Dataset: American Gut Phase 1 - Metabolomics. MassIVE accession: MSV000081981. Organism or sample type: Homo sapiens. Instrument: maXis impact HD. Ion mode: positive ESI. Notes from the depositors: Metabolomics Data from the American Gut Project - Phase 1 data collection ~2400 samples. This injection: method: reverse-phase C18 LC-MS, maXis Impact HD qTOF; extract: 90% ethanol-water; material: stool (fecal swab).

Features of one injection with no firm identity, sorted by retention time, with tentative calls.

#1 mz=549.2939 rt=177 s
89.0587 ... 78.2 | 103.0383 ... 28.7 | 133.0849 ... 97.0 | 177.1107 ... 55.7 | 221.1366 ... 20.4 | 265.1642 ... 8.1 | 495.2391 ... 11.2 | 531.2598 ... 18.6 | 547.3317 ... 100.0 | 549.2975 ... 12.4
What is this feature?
Fragments with one fitting formula: 103.0383 C4H7O3+, 89.0587 C4H9O2+. Commonly read as 89.0587 (polyethylene glycol unit), though other structures fit.

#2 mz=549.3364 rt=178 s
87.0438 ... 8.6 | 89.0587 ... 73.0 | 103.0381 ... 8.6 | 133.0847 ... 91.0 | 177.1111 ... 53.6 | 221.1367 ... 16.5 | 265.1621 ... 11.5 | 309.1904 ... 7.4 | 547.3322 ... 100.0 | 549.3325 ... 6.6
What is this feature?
Fragments with one fitting formula: 103.0381 C4H7O3+, 89.0587 C4H9O2+, 87.0438 C4H7O2+. Commonly read as 89.0587 (polyethylene glycol unit), though other structures fit.

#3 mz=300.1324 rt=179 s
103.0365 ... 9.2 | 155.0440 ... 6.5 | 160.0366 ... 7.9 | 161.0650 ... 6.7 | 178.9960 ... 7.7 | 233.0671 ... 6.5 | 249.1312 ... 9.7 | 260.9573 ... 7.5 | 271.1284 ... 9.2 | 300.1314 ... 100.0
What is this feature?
Best ion formula, uncertain: C11H19ClN7O+. A better scan would help confirm this.

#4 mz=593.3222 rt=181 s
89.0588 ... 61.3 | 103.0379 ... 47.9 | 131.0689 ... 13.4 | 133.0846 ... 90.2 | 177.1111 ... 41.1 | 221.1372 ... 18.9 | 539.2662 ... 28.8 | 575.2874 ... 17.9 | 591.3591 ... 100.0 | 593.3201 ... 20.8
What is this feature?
Fragments with one fitting formula: 103.0379 C4H7O3+, 89.0588 C4H9O2+. Commonly read as 89.0588 (polyethylene glycol unit), though other structures fit.

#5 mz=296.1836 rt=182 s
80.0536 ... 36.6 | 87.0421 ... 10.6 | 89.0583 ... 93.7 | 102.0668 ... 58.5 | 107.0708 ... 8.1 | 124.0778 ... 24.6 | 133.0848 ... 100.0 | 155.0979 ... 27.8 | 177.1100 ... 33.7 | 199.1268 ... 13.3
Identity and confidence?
Fragments with one fitting formula: 107.0708 C4H11O3+.

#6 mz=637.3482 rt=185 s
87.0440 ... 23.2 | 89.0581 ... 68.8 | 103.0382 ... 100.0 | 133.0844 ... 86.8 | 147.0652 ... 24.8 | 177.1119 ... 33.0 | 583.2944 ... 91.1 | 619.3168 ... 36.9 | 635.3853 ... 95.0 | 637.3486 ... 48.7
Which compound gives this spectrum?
Fragments with one fitting formula: 103.0382 C4H7O3+, 87.0440 C4H7O2+.

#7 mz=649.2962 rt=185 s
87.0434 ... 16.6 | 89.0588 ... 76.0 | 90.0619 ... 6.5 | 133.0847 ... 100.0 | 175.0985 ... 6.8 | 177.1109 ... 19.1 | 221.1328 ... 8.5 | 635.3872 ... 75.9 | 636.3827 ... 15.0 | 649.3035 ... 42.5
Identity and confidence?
Fragments with one fitting formula: 89.0588 C4H9O2+, 87.0434 C4H7O2+. Commonly read as 89.0588 (polyethylene glycol unit), though other structures fit.

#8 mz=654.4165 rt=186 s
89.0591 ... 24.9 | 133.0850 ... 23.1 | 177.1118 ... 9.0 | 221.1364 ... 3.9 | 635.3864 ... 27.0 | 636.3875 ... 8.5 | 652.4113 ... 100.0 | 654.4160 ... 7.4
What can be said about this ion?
Tentatively HO-PEG14-OH, OCCOCCOCCOCCOCCOCCOCCOCCOCCOCCOCCOCCOCCOCCO (C28H58O15, [M+NH4]+). What was isolated is the M+2 isotope of that ion.

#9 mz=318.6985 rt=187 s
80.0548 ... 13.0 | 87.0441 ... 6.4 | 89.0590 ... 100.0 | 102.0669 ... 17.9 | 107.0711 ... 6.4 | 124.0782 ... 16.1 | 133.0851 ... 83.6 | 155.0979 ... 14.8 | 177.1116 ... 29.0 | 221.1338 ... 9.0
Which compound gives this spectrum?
Fragments with one fitting formula: 107.0711 C4H11O3+, 89.0590 C4H9O2+, 87.0441 C4H7O2+. Commonly read as 89.0590 (polyethylene glycol unit), though other structures fit.

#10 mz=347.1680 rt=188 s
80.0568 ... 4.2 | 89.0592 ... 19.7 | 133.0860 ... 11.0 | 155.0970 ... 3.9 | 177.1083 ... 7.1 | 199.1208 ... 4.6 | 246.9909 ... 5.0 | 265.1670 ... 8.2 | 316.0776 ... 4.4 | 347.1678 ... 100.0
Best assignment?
Fragments with one fitting formula: 133.0860 C6H13O3+, 89.0592 C4H9O2+. Commonly read as 133.0860 (polyethylene glycol unit), 89.0592 (polyethylene glycol unit), though other structures fit.

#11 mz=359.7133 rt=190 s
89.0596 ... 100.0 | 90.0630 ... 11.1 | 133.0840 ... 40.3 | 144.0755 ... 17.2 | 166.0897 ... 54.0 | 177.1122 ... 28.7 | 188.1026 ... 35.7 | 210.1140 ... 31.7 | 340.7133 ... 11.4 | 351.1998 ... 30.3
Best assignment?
Fragments with one fitting formula: 144.0755 C5H10N3O2+, 89.0596 C4H9O2+. Commonly read as 89.0596 (polyethylene glycol unit), though other structures fit.

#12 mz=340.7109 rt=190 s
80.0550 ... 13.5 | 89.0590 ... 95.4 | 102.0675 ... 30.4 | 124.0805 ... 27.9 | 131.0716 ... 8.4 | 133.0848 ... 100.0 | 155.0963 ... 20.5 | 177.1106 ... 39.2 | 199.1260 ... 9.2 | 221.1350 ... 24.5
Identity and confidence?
Fragments with one fitting formula: 89.0590 C4H9O2+. Commonly read as 89.0590 (polyethylene glycol unit), though other structures fit.

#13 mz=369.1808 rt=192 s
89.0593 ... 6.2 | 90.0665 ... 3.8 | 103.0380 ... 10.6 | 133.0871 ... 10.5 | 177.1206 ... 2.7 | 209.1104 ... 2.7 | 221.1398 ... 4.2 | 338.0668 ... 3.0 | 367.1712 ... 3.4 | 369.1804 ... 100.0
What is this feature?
C21H25N2O4+; most likely C21H24N2O4 as [M+H]+. No structure assigned.

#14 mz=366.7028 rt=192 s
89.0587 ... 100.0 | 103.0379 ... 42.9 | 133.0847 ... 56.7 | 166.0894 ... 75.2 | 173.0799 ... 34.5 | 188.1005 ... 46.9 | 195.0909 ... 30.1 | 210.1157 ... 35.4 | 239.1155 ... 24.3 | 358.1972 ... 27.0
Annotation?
Fragments with one fitting formula: 103.0379 C4H7O3+, 89.0587 C4H9O2+. Commonly read as 89.0587 (polyethylene glycol unit), though other structures fit.

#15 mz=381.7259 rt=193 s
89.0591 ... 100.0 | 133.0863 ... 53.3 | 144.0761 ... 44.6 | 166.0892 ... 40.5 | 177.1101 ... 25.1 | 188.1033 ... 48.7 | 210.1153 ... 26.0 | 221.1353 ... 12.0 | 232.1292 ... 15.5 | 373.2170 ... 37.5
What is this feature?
Fragments with one fitting formula: 144.0761 C5H10N3O2+, 133.0863 C6H13O3+, 89.0591 C4H9O2+. Commonly read as 133.0863 (polyethylene glycol unit), 89.0591 (polyethylene glycol unit), though other structures fit.

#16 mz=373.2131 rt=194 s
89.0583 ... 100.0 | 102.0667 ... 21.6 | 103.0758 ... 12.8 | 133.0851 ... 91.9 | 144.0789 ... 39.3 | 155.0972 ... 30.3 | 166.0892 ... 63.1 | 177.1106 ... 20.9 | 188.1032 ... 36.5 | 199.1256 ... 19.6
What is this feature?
Likely magnesium adduct ion: MgC11H33N4O8+.

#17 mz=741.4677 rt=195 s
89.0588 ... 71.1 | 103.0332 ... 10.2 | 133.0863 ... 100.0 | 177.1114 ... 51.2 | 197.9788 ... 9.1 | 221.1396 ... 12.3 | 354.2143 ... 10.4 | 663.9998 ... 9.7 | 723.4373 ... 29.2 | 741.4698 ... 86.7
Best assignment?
Fragments with one fitting formula: 133.0863 C6H13O3+, 89.0588 C4H9O2+. Commonly read as 133.0863 (polyethylene glycol unit), 89.0588 (polyethylene glycol unit), though other structures fit.

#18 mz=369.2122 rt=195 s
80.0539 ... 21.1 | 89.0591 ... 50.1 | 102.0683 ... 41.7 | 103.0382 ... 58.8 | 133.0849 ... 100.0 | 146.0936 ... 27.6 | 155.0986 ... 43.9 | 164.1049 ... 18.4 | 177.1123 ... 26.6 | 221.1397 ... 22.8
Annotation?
Likely magnesium adduct ion: MgC15H36NO5Cl+.

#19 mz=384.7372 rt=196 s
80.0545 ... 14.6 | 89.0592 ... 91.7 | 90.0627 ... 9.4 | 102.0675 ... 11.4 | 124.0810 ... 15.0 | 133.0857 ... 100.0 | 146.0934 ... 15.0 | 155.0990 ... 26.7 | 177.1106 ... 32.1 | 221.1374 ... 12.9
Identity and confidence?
Fragments with one fitting formula: 89.0592 C4H9O2+. Commonly read as 89.0592 (polyethylene glycol unit), though other structures fit.

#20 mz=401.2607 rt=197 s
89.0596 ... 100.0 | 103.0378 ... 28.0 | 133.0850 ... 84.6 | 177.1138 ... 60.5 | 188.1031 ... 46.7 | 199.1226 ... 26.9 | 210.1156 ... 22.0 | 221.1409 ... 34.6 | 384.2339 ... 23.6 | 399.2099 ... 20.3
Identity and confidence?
Neutral losses: NH3 to 384.2339. Fragments with one fitting formula: 103.0378 C4H7O3+, 89.0596 C4H9O2+. Commonly read as 89.0596 (polyethylene glycol unit), though other structures fit.

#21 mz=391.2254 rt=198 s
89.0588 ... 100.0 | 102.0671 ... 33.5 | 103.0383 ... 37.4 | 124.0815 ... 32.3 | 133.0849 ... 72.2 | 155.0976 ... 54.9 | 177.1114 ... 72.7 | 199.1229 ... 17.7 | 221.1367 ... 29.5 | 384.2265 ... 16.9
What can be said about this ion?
Likely magnesium adduct ion: MgC14H36N2O7Na+.

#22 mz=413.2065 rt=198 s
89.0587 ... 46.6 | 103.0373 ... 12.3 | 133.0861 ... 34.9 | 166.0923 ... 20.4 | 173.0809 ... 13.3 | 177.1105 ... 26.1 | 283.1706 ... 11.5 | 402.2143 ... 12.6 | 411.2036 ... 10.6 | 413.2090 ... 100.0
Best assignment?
Fragments with one fitting formula: 133.0861 C6H13O3+, 89.0587 C4H9O2+. Commonly read as 133.0861 (polyethylene glycol unit), 89.0587 (polyethylene glycol unit), though other structures fit.

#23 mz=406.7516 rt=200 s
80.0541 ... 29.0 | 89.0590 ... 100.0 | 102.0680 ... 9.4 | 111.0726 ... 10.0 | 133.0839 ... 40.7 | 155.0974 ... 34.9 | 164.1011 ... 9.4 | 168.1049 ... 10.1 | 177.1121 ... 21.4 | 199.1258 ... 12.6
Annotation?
Fragments with one fitting formula: 89.0590 C4H9O2+. Commonly read as 89.0590 (polyethylene glycol unit), though other structures fit.

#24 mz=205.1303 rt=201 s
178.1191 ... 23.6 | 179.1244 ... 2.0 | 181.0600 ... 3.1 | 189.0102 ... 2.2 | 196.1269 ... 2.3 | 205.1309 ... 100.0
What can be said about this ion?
Best ion formula, uncertain: C10H18N2NaO+.
Annotated peaks: 178.1191 = C9H17NNaO+ (HCN lost) | 205.1309 = C10H18N2NaO+ precursor

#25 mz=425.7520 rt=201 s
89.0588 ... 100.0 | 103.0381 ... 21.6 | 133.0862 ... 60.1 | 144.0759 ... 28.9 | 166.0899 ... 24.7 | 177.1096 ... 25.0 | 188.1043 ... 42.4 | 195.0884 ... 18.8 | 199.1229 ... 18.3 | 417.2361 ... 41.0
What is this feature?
Fragments with one fitting formula: 144.0759 C5H10N3O2+, 133.0862 C6H13O3+, 103.0381 C4H7O3+, 89.0588 C4H9O2+. Commonly read as 133.0862 (polyethylene glycol unit), 89.0588 (polyethylene glycol unit), though other structures fit.

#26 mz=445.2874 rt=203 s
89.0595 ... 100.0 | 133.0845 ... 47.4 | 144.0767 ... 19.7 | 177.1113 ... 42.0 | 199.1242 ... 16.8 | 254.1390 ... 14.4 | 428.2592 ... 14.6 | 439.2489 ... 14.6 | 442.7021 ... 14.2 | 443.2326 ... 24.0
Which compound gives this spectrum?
Neutral losses: NH3 to 428.2592. Fragments with one fitting formula: 89.0595 C4H9O2+. Commonly read as 89.0595 (polyethylene glycol unit), though other structures fit.

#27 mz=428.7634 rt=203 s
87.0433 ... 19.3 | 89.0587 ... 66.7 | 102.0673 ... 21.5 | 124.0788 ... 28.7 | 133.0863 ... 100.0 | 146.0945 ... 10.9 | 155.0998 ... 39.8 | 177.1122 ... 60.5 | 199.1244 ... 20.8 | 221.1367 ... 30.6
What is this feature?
Fragments with one fitting formula: 133.0863 C6H13O3+, 89.0587 C4H9O2+, 87.0433 C4H7O2+. Commonly read as 133.0863 (polyethylene glycol unit), 89.0587 (polyethylene glycol unit), though other structures fit.

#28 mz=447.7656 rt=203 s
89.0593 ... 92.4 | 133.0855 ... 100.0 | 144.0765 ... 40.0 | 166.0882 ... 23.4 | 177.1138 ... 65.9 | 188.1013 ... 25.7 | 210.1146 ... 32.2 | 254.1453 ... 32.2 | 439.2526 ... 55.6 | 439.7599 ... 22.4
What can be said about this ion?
Fragments with one fitting formula: 89.0593 C4H9O2+. Commonly read as 89.0593 (polyethylene glycol unit), though other structures fit.

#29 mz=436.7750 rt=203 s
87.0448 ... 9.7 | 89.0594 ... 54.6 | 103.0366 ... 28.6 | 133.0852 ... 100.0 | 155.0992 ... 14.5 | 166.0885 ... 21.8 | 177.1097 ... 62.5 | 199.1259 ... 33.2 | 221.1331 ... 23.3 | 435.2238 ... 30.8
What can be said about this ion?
Fragments with one fitting formula: 89.0594 C4H9O2+, 87.0448 C4H7O2+. Commonly read as 89.0594 (polyethylene glycol unit), though other structures fit.

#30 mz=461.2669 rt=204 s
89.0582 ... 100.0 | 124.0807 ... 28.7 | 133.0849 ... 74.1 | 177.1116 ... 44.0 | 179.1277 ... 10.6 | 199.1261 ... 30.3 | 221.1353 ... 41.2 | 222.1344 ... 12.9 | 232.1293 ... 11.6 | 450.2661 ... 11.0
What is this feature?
Not annotated.

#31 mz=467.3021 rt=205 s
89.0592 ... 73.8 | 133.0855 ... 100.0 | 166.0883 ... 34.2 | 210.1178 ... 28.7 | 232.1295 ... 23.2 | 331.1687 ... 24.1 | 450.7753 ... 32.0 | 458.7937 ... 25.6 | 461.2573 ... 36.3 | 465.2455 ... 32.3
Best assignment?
Best ion formula, uncertain: C26H43O7+. A better scan would help confirm this. Some main peaks are unassigned, so the spectrum may be mixed.

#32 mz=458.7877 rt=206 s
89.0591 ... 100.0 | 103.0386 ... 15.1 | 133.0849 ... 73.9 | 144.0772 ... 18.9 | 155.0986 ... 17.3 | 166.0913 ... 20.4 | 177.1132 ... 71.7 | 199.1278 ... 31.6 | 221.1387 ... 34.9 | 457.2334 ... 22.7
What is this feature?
Fragments with one fitting formula: 103.0386 C4H7O3+, 89.0591 C4H9O2+. Commonly read as 89.0591 (polyethylene glycol unit), though other structures fit.

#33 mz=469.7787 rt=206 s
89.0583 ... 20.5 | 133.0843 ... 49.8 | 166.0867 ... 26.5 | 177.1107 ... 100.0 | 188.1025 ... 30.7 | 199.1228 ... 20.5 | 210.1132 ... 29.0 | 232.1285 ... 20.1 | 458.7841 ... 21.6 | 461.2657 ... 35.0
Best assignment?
Fragments with one fitting formula: 166.0867 C9H12NO2+.

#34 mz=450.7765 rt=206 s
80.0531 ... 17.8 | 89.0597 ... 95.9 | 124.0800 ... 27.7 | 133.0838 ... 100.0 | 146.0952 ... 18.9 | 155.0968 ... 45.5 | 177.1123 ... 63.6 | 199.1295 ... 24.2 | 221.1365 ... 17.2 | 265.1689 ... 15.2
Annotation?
Fragments with one fitting formula: 89.0597 C4H9O2+. Commonly read as 89.0597 (polyethylene glycol unit), though other structures fit.
